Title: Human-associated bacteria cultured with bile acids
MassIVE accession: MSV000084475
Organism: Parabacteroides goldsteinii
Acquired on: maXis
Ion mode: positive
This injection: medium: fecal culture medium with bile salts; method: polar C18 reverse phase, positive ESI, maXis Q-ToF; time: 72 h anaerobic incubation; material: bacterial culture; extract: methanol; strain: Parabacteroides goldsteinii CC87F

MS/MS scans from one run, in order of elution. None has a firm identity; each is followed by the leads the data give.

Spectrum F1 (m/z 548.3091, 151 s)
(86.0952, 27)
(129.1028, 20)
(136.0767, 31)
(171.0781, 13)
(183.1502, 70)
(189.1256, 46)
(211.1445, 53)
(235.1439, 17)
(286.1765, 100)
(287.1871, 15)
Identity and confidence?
Tentative composition C27H42N5O7+.
Peaks:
- m/z 129.1028 C6H13N2O+
- m/z 136.0767 C8H10NO+
- m/z 171.0781 C10H9N3+•
- m/z 183.1502 C10H19N2O+
- m/z 189.1256 C11H15N3+•
- m/z 211.1445 C11H19N2O2+
- m/z 235.1439 C13H19N2O2+
- m/z 286.1765 C13H24N3O4+
Ranked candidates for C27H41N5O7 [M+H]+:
- CC(C)CC(NC(=O)C1CCCN1C(=O)C(NC(=O)C(N)Cc1ccc(O)cc1)C(C)C)C(=O)NCC(=O)O (in silico), p=6%
- CCC(C)C(NC(=O)CNC(=O)C1CCCN1C(=O)C(Cc1ccc(O)cc1)NC(=O)C(N)C(C)C)C(=O)O (in silico), p=4%
- something else, p=90%

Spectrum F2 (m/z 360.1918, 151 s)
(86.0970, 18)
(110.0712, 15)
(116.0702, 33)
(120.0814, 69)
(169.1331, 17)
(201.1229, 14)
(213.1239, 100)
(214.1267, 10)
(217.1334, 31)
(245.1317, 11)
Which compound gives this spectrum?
Likely Phe-Pro-Pro, NC(Cc1ccccc1)C(=O)N1CCCC1C(=O)N1CCCC1C(=O)O or a close isomer (C19H25N3O4, [M+H]+).
Peaks:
- m/z 86.0970 C5H12N+
- m/z 110.0712 C5H8N3+
- m/z 116.0702 C5H10NO2+
- m/z 120.0814 C8H10N+
- m/z 169.1331 C9H17N2O+
- m/z 201.1229 C9H17N2O3+
- m/z 213.1239 C10H17N2O3+
- m/z 217.1334 C13H17N2O+
Ranked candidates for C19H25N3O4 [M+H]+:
- Phe-Pro-Pro, NC(Cc1ccccc1)C(=O)N1CCCC1C(=O)N1CCCC1C(=O)O, p=73%
- something else, p=27%

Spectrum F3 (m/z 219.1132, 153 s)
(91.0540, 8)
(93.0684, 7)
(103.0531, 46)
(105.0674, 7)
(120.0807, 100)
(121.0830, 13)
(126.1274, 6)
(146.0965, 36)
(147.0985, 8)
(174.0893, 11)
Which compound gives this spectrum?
C12H15N2O2+; most likely C12H14N2O2 as [M+H]+. No structure assigned. Class: Carboxylic acids and derivatives.
Peaks:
- m/z 91.0540 C7H7+
- m/z 120.0807 C8H10N+
- m/z 146.0965 C10H12N+

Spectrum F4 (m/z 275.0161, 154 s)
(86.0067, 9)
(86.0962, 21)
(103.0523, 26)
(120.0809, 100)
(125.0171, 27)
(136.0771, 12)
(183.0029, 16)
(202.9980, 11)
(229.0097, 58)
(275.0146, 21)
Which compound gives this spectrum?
C9H11N2O4S2+; most likely C9H10N2O4S2 as [M+H]+. No structure assigned. A better scan would help confirm this.
Peaks:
- m/z 86.0067 C3H4NS+
- m/z 120.0809 C8H10N+
- m/z 125.0171 C5H5N2S+
- m/z 229.0097 C8H9N2O2S2+
- m/z 275.0146 C9H11N2O4S2+ (precursor)
Ranked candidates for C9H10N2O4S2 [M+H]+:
- Cc1cc(SCC(=O)O)nc(SCC(=O)O)n1, p=34%
- something else, p=66%

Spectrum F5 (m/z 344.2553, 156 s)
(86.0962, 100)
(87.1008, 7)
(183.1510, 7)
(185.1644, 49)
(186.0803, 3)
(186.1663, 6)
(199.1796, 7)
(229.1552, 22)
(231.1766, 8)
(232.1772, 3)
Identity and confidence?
[M+H]+ of C17H33N3O4; a weak lead is Leu-Val-Ile, CCC(C)C(NC(=O)C(NC(=O)C(N)CC(C)C)C(C)C)C(=O)O or something close to it.
Peaks:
- m/z 86.0962 C5H12N+
- m/z 185.1644 C10H21N2O+
- m/z 199.1796 C11H23N2O+
- m/z 229.1552 C11H21N2O3+

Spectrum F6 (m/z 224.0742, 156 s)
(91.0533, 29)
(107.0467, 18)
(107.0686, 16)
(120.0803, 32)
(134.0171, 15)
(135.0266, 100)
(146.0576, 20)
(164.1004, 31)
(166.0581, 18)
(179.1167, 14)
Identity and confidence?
Tentative composition C11H14NO2S+. Much of the strong signal is not assigned to this ion.

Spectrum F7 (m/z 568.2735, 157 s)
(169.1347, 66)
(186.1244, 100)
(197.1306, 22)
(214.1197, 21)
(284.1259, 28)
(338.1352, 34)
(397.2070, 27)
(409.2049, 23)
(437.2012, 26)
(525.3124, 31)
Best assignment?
Tentative composition C24H38N7O9+. This spectrum alone may not be enough to confirm it.
Peaks:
- m/z 169.1347 C9H17N2O+
- m/z 186.1244 C8H16N3O2+
- m/z 214.1197 C9H16N3O3+
- m/z 338.1352 C15H20N3O6+
- m/z 409.2049 C14H29N6O8+

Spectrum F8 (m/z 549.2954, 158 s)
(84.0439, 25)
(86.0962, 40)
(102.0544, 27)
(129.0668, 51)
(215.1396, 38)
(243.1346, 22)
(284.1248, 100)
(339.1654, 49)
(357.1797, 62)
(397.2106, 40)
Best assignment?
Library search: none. Formula: undetermined. By mass alone: 102.0544 C4H8NO2+, 86.0962 C5H12N+, 84.0439 C4H6NO+. Commonly read as 86.0962 (leucine or isoleucine immonium), 84.0439 (glutamate or glutamine fragment), though other structures fit.

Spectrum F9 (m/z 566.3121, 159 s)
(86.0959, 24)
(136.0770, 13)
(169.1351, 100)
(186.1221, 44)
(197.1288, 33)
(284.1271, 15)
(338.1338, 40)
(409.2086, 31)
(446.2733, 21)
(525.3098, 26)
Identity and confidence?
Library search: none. Formula: undetermined. By mass alone: 86.0959 C5H12N+. Commonly read as 86.0959 (leucine or isoleucine immonium), though other structures fit.

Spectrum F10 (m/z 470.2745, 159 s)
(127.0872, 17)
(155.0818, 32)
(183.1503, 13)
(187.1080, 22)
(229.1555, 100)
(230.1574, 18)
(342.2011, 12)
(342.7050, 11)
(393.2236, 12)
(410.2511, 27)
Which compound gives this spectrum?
Tentative composition C24H40NO8+. A better scan would help confirm this. Much of the strong signal is not assigned to this ion.

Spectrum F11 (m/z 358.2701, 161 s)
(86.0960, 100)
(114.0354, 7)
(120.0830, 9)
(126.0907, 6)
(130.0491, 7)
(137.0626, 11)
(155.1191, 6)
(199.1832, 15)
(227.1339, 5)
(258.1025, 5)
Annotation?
C18H36N3O4+; most likely C18H35N3O4 as [M+H]+. No structure assigned.
Peaks:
- m/z 86.0960 C5H12N+
- m/z 126.0907 C7H12NO+
- m/z 130.0491 C5H8NO3+
Ranked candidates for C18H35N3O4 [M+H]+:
- Leu-leu-leu, CC(C)CC(N)C(=O)NC(CC(C)C)C(=O)NC(CC(C)C)C(=O)O, p=22%
- Ile-Ile-Ile, CCC(C)C(N)C(=O)NC(C(=O)NC(C(=O)O)C(C)CC)C(C)CC, p=13%
- Leu-Ile-Leu, CCC(C)C(NC(=O)C(N)CC(C)C)C(=O)NC(CC(C)C)C(=O)O, p=11%
- Leu-Leu-Ile, CCC(C)C(NC(=O)C(CC(C)C)NC(=O)C(N)CC(C)C)C(=O)O, p=4%
- Leu-Ile-Ile, CCC(C)C(NC(=O)C(NC(=O)C(N)CC(C)C)C(C)CC)C(=O)O, p=4%
- something else, p=46%

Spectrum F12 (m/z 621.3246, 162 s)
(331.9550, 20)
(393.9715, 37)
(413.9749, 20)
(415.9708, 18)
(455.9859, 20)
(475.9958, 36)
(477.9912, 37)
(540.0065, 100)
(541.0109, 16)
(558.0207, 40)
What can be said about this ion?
C29H45N6O9+; most likely C29H44N6O9 as [M+H]+. No structure assigned. Much of the strong signal is not assigned to this ion.

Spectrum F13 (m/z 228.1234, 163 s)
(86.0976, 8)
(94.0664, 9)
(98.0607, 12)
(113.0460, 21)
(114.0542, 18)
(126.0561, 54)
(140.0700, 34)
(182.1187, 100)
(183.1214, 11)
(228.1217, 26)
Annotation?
C11H18NO4+; most likely C11H17NO4 as [M+H]+. No structure assigned.
Peaks:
- m/z 86.0976 C5H12N+
- m/z 98.0607 C5H8NO+
- m/z 114.0542 C5H8NO2+
- m/z 126.0561 C6H8NO2+
- m/z 140.0700 C7H10NO2+
- m/z 182.1187 C10H16NO2+
- m/z 228.1217 C11H18NO4+ (precursor)

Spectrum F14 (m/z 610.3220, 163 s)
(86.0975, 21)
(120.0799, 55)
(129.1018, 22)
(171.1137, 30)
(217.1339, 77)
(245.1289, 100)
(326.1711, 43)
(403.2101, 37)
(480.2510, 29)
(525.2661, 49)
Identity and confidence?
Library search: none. Formula: undetermined. By mass alone: 86.0975 C5H12N+. Commonly read as 86.0975 (leucine or isoleucine immonium), though other structures fit.

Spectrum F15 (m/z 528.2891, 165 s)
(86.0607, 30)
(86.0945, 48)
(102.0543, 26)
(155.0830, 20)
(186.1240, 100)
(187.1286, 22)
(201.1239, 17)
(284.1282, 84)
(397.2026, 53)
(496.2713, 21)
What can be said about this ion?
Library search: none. Formula: undetermined. By mass alone: 102.0543 C4H8NO2+, 86.0607 C4H8NO+.

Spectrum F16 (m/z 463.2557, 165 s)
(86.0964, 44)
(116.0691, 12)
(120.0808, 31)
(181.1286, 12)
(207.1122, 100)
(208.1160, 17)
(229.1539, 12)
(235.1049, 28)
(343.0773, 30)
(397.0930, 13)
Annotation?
Tentative composition C23H35N4O6+.
Peaks:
- m/z 86.0964 C5H12N+
- m/z 120.0808 C8H10N+
- m/z 181.1286 C5H17N4O3+
- m/z 207.1122 C11H15N2O2+
- m/z 229.1539 C11H21N2O3+
- m/z 235.1049 C7H15N4O5+

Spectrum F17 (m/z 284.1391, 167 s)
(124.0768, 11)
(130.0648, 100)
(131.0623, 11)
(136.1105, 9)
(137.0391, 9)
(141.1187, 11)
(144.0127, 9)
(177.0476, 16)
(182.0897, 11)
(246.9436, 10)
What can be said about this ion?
C16H18N3O2+; most likely C16H17N3O2 as [M+H]+. No structure assigned.
Peaks:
- m/z 124.0768 C7H10NO+
- m/z 130.0648 C9H8N+
Ranked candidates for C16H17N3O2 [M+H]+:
- cyclo(L-Trp-L-Pro), O=C1NC(Cc2c[nH]c3ccccc23)C(=O)N2CCCC12, p=28%
- something else, p=72%

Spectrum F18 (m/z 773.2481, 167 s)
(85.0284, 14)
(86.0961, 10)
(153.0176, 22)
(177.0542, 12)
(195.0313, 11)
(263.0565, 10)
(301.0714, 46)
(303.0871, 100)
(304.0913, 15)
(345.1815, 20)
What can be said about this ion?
[M+H]+ of C34H44O20; a weak lead is COc1ccc(C2CC(=O)c3c(O)cc(OC4OC(COC5OC(C)C(O)C(O)C5O)C(O)C(O)C4OC4OC(CO)C(O)C(O)C4O)cc3O2)cc1O or something close to it. Class: Flavonoids.
Peaks:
- m/z 85.0284 C4H5O2+
- m/z 153.0176 C7H5O4+
- m/z 177.0542 C10H9O3+
- m/z 263.0565 C13H11O6+
- m/z 301.0714 C16H13O6+
- m/z 303.0871 C16H15O6+

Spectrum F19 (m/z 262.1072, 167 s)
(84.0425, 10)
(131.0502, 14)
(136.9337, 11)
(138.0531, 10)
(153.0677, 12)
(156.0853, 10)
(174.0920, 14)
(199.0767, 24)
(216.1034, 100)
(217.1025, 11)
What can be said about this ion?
C14H16NO4+; most likely C14H15NO4 as [M+H]+. No structure assigned.
Peaks:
- m/z 131.0502 C9H7O+
- m/z 174.0920 C11H12NO+
- m/z 199.0767 C13H11O2+
- m/z 216.1034 C13H14NO2+

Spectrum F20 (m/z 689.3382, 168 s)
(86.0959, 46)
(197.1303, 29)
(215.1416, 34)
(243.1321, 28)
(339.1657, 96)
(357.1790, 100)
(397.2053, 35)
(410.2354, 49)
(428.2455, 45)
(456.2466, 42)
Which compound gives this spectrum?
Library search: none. Formula: undetermined. By mass alone: 86.0959 C5H12N+. Commonly read as 86.0959 (leucine or isoleucine immonium), though other structures fit.

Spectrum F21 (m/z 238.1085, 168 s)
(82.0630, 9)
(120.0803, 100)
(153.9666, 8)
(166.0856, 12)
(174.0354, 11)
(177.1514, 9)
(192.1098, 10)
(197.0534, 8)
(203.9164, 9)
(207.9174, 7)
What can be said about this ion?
C12H16NO4+; most likely C12H15NO4 as [M+H]+. No structure assigned. Class: Carboxylic acids and derivatives.
Peaks:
- m/z 120.0803 C8H10N+
- m/z 166.0856 C9H12NO2+

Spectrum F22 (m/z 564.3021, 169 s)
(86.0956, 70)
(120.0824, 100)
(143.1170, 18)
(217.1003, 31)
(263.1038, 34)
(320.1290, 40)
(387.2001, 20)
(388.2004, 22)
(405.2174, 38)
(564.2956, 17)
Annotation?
Tentative composition C27H42N5O8+.
Peaks:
- m/z 86.0956 C5H12N+
- m/z 217.1003 C17H13+
- m/z 263.1038 C13H15N2O4+
- m/z 405.2174 C25H29N2O3+
Ranked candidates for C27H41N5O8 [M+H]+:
- CCC(C)C(NC(=O)C(Cc1ccccc1)NC(=O)C(CC(C)C)NC(=O)CN)C(=O)NC(CC(=O)O)C(=O)O, p=8%
- CC(C)CC(NC(=O)C(C)NC(=O)OC(C)(C)C)C(=O)NC(CC(=O)O)C(=O)NC(Cc1ccccc1)C(N)=O, p=4%
- something else, p=88%

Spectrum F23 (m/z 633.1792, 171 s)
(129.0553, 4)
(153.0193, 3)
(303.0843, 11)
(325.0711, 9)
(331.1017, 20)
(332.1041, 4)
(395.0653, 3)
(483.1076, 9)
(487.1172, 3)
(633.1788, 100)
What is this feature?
Likely Hesperidin, COc1ccc(C2CC(=O)c3c(O)cc(OC4OC(COC5OC(C)C(O)C(O)C5O)C(O)C(O)C4O)cc3O2)cc1O or a close isomer (C28H34O15, [M+Na]+).
Peaks:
- m/z 129.0553 C6H9O3+
- m/z 153.0193 C7H5O4+
- m/z 303.0843 C14H16NaO6+
- m/z 325.0711 C18H13O6+
- m/z 633.1788 C28H34NaO15+ (precursor)
Ranked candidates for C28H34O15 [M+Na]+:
- Hesperidin, COc1ccc(C2CC(=O)c3c(O)cc(OC4OC(COC5OC(C)C(O)C(O)C5O)C(O)C(O)C4O)cc3O2)cc1O, p=30%
- Neohesperidin, COc1ccc(C2CC(=O)c3c(O)cc(OC4OC(CO)C(O)C(O)C4OC4OC(C)C(O)C(O)C4O)cc3O2)cc1O, p=10%
- COc1cc(C2CC(=O)c3c(O)cc(OC4OC(CO)C(O)C(O)C4OC4OC(C)C(O)C(O)C4O)cc3O2)ccc1O, p=4%
- something else, p=56%

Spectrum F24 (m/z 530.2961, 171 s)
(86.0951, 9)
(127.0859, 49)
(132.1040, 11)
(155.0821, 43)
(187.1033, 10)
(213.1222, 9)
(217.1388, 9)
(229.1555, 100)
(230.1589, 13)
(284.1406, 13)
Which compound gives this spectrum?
Tentative composition C27H40N5O6+. A better scan would help confirm this.
Peaks:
- m/z 127.0859 C6H11N2O+
- m/z 155.0821 C7H11N2O2+
- m/z 229.1555 C11H21N2O3+
- m/z 284.1406 C16H18N3O2+
Ranked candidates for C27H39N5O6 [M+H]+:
- CCC(C)C(NC(=O)C1CCCN1C(=O)C(Cc1ccccc1)NC(=O)C1CCCN1C(=O)CN)C(=O)O, p=6%
- CC(C)CC(NC(=O)C1CCCN1C(=O)C(Cc1ccccc1)NC(=O)C1CCCN1C(=O)CN)C(=O)O, p=5%
- something else, p=89%

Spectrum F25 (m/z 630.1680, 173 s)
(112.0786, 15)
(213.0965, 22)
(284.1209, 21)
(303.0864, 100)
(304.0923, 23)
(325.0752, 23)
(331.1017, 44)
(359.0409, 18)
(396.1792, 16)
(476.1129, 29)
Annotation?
Tentative composition C26H32NO17+.
Peaks:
- m/z 213.0965 C7H17O7+
- m/z 284.1209 C21H16O+•
- m/z 303.0864 C16H15O6+
- m/z 325.0752 C11H17O11+
- m/z 331.1017 C14H19O9+
- m/z 359.0409 C17H11O9+
- m/z 396.1792 C23H26NO5+

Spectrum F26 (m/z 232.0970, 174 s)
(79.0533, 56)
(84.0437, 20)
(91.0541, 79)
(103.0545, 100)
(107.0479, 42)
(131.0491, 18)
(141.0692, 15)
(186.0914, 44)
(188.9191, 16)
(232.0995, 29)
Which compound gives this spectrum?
C13H14NO3+; most likely C13H13NO3 as [M+H]+. No structure assigned.
Peaks:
- m/z 79.0533 C6H7+
- m/z 84.0437 C4H6NO+
- m/z 91.0541 C7H7+
- m/z 103.0545 C8H7+
- m/z 131.0491 C9H7O+
- m/z 141.0692 C11H9+
- m/z 186.0914 C12H12NO+
- m/z 232.0995 C13H14NO3+ (precursor)
Ranked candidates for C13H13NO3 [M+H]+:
- O=C(O)C(Cc1ccccc1)N1CC=CC1=O (in silico), p=9%
- 2-(furan-2-ylamino)-3-phenylpropanoic acid, O=C(O)C(Cc1ccccc1)Nc1ccco1, p=7%
- O=C(O)C(Cc1ccccc1)n1ccc(O)c1 (in silico), p=4%
- something else, p=80%

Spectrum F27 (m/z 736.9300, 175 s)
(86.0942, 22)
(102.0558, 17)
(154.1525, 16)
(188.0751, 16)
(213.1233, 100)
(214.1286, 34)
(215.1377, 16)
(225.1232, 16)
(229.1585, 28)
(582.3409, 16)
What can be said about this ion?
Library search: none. Formula: undetermined. By mass alone: 102.0558 C4H8NO2+.

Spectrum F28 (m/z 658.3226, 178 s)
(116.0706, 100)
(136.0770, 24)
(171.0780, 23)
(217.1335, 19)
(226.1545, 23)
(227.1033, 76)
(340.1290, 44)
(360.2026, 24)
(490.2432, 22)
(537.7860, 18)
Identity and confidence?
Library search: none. Formula: undetermined. By mass alone: 116.0706 C5H10NO2+.

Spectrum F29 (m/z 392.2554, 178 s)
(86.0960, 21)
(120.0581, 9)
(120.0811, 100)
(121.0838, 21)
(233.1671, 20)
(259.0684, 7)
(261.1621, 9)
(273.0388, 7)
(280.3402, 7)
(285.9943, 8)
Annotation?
C21H34N3O4+; most likely C21H33N3O4 as [M+H]+. No structure assigned.
Peaks:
- m/z 86.0960 C5H12N+
- m/z 120.0811 C8H10N+
Ranked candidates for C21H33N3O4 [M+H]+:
- Phe-Ile-Leu, CCC(C)C(NC(=O)C(N)Cc1ccccc1)C(=O)NC(CC(C)C)C(=O)O, p=10%
- Leu-Phe-Leu, CC(C)CC(N)C(=O)NC(Cc1ccccc1)C(=O)NC(CC(C)C)C(=O)O, p=10%
- Phe-Leu-Leu, CC(C)CC(NC(=O)C(CC(C)C)NC(=O)C(N)Cc1ccccc1)C(=O)O, p=9%
- Ile-Phe-Leu, CCC(C)C(N)C(=O)NC(Cc1ccccc1)C(=O)NC(CC(C)C)C(=O)O, p=9%
- Phe-Ile-Ile, CCC(C)C(NC(=O)C(NC(=O)C(N)Cc1ccccc1)C(C)CC)C(=O)O, p=6%
- something else, p=56%

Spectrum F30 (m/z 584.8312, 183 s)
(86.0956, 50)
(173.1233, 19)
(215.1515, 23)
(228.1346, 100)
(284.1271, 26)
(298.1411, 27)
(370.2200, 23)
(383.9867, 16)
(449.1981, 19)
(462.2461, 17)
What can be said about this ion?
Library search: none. Formula: undetermined. By mass alone: 86.0956 C5H12N+. Commonly read as 86.0956 (leucine or isoleucine immonium), though other structures fit.

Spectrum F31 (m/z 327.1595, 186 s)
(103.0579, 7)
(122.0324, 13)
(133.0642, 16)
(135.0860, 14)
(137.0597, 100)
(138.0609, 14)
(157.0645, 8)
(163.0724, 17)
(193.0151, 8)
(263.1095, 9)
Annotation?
Composition C20H23O4+; not identified further.
Peaks:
- m/z 133.0642 C9H9O+
- m/z 137.0597 C8H9O2+
- m/z 157.0645 C11H9O+
Ranked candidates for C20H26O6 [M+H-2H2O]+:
- Secoisolariciresinol, COc1cc(CC(CO)C(CO)Cc2ccc(O)c(OC)c2)ccc1O, p=26%
- something else, p=74%

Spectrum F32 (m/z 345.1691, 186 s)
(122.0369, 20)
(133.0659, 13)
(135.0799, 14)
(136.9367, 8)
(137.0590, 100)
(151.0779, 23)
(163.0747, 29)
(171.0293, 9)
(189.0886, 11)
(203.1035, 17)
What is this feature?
C20H25O5+; most likely C20H24O5 as [M+H]+. No structure assigned.
Peaks:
- m/z 122.0369 C7H6O2+•
- m/z 133.0659 C9H9O+
- m/z 135.0799 C9H11O+
- m/z 137.0590 C8H9O2+
- m/z 163.0747 C10H11O2+
- m/z 171.0293 C7H7O5+
Ranked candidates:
- 3,4-Divanillyltetrahydrofuran, COc1cc(CC2COCC2Cc2ccc(O)c(OC)c2)ccc1O as [M+H]+, p=8%
- Secoisolariciresinol, COc1cc(CC(CO)C(CO)Cc2ccc(O)c(OC)c2)ccc1O as [M+H-H2O]+, p=7%
- something else, p=85%

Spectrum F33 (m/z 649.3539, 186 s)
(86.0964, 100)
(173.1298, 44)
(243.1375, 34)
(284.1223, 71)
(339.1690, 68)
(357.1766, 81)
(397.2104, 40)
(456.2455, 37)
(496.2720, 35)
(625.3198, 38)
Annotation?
Tentative composition C31H49N6O9+. This spectrum alone may not be enough to confirm it.
Peaks:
- m/z 86.0964 C5H12N+
- m/z 243.1375 C16H19O2+
- m/z 357.1766 C15H25N4O6+
- m/z 456.2455 C20H34N5O7+

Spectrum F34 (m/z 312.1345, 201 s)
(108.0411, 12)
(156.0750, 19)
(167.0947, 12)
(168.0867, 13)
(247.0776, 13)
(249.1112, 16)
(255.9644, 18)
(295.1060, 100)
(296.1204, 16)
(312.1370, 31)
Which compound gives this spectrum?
C17H18N3O3+; most likely C17H17N3O3 as [M+H]+. No structure assigned.
